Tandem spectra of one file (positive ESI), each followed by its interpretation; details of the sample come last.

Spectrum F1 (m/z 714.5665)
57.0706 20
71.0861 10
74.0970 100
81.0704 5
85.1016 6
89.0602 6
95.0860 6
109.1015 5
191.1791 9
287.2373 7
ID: Best ion formula, uncertain: C44H76NO6+. Elutes at 10.6 min.
Peak formulas, by exact mass: 287.2373 C20H31O+; 191.1791 C14H23+; 109.1015 C8H13+; 95.0860 C7H11+; 85.1016 C6H13+; 81.0704 C6H9+; 71.0861 C5H11+; 57.0706 C4H9+

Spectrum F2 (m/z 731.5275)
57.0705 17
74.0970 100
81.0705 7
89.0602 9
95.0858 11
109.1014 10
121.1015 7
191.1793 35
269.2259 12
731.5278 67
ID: Ion formula C38H76NaO11+; adduct and structure open. Another ion of the same compound would help confirm this. Elutes at 10.6 min.

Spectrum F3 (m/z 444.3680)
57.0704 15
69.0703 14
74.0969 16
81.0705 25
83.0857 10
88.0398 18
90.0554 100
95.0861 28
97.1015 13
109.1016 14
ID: Likely formula C25H49NO5 ([M+H]+, ion C25H50NO5+). Elutes at 10.6 min.
Peak formulas, by exact mass: 109.1016 C8H13+; 97.1015 C7H13+; 95.0861 C7H11+; 90.0554 C3H8NO2+; 88.0398 C3H6NO2+; 83.0857 C6H11+; 81.0705 C6H9+; 74.0969 C4H12N+; 69.0703 C5H9+; 57.0704 C4H9+

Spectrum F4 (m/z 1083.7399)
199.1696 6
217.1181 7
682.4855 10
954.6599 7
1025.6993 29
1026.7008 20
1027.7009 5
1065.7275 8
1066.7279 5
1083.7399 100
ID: Unassigned. Elutes at 10.6 min.

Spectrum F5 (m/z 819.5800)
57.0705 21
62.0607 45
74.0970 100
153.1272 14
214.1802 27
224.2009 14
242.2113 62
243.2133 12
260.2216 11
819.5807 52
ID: Ion formula C42H84NaO13+; adduct and structure open. Another ion of the same compound would help confirm this. Much of the strong signal is not assigned to this ion. Elutes at 10.6 min.

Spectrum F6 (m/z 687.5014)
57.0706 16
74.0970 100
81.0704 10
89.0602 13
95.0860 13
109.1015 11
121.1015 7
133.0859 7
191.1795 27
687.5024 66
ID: Best ion formula, uncertain: C36H72NaO10+. Another ion of the same compound would help confirm this. Elutes at 10.6 min.

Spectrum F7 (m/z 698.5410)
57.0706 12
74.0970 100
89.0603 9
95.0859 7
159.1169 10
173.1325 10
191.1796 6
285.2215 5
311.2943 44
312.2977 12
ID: Fragments with one fitting formula: 173.1325 C13H17+, 95.0859 C7H11+, 89.0603 C4H9O2+. Elutes at 10.7 min.

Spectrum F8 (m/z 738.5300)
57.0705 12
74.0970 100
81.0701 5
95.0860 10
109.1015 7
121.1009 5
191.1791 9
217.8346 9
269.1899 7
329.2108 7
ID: Fragments with one fitting formula: 109.1015 C8H13+, 95.0860 C7H11+, 81.0701 C6H9+. Elutes at 10.6 min.

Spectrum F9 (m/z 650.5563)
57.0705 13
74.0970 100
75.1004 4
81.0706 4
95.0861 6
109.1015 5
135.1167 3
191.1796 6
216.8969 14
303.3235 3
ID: Tentative formulas, best first: C36H76NO8+, score 0.25. Fragments with one fitting formula: 95.0861 C7H11+. Elutes at 10.6 min.

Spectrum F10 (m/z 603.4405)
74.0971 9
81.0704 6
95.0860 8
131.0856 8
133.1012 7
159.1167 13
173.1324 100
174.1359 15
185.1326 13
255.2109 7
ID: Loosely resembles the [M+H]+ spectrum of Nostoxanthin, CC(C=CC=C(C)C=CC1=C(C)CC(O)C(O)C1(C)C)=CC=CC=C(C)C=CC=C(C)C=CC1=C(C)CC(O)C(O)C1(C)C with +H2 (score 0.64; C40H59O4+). Tentative formulas, best first: C40H59O4+, score 0.70. The first would be C40H58O4 as [M+H]+. If C40H59O4+: main product ions: 255.2109 C19H27+, 185.1326 C14H17+, 173.1324 C13H17+, 131.0856 C10H11+, 95.0860 C7H11+, 81.0704 C6H9+. Elutes at 10.5 min.

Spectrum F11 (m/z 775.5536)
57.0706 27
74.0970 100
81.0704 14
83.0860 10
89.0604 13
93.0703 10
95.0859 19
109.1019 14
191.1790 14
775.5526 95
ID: Likely formula C40H80O12 ([M+Na]+, ion C40H80NaO12+). Another ion of the same compound would help confirm this. Elutes at 10.6 min.
Peak formulas, by exact mass: 775.5526 precursor; 191.1790 C14H23+; 109.1019 C8H13+; 95.0859 C7H11+; 93.0703 C7H9+; 89.0604 C4H9O2+; 83.0860 C6H11+; 81.0704 C6H9+; 57.0706 C4H9+

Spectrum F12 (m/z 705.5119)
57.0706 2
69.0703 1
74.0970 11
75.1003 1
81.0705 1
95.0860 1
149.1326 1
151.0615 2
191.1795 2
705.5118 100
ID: Best ion formula, uncertain: C36H74NaO11+. Another ion of the same compound would help confirm this. Elutes at 10.5 min.

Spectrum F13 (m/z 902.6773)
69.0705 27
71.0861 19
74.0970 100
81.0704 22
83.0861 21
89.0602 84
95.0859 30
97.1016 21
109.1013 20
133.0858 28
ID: Best ion formula, uncertain: C46H96NO15+. A better scan would help confirm this. Elutes at 10.5 min.
Peak formulas, by exact mass: 109.1013 C8H13+; 97.1016 C7H13+; 95.0859 C7H11+; 89.0602 C4H9O2+; 83.0861 C6H11+; 81.0704 C6H9+; 71.0861 C5H11+; 69.0705 C5H9+

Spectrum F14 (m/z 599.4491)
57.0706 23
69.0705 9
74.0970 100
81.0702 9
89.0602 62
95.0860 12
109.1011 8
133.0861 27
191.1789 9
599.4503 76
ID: Best ion formula, uncertain: C37H60NO5+. The selected precursor is its M+1 isotope peak. Elutes at 10.6 min.

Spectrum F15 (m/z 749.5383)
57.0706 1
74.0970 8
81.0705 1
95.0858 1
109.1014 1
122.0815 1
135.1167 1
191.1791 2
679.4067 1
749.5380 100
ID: Ion formula C38H78NaO12+; adduct and structure open. Another ion of the same compound would help confirm this. Elutes at 10.5 min.

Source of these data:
Source given for the study: environmental samples
Mass spectrometer: Q Exactive HF
Study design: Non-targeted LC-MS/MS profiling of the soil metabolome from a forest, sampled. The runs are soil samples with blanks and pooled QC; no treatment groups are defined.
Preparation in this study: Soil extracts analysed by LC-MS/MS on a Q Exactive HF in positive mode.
Setting: forest
Method: positive mode LC-MS/MS, Q Exactive HF
Material: forest soil
Title: Tuebingen Forest Soil Meta-Metabolome
